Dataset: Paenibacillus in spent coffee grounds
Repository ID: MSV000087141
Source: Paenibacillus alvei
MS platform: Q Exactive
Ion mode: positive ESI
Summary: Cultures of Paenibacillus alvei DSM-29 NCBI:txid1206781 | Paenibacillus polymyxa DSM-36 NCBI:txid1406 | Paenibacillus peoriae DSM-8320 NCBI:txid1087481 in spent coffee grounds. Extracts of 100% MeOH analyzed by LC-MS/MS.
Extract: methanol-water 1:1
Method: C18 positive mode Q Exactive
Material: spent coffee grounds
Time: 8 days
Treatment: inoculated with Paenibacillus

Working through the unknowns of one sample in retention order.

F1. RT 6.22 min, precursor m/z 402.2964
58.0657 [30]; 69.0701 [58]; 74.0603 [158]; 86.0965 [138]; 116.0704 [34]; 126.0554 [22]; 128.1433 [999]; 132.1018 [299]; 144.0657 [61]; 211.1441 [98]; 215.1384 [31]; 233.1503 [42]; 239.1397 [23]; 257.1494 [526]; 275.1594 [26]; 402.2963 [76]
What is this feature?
Ranked ion formulas (unconfirmed): C20H40N3O5+, score 0.11.

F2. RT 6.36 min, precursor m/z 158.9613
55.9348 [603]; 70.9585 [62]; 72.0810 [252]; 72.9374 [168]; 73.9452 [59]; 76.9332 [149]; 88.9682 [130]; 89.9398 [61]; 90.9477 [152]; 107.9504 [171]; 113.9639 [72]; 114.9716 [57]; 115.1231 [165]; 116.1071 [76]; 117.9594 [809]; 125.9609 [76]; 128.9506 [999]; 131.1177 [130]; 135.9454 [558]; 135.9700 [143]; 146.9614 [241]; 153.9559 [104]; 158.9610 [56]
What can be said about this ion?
Reads as inorganic or metal-containing ion. (p = 0.80)

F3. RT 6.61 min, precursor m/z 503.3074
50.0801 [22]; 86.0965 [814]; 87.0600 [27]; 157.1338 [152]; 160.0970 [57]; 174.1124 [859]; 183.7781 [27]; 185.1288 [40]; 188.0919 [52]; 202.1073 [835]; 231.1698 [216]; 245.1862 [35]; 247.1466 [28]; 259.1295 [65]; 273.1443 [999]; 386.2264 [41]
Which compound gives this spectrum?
Ion formula probably C23H43N4O8+. (p = 0.56).
Fragment ions: 273.1443 C12H21N2O5+; 259.1295 C11H19N2O5+; 231.1698 C11H23N2O3+; 202.1073 C9H16NO4+; 188.0919 C8H14NO4+; 185.1288 C9H17N2O2+; 174.1124 C8H16NO3+; 160.0970 C7H14NO3+; 157.1338 C8H17N2O+; 86.0965 C5H12N+
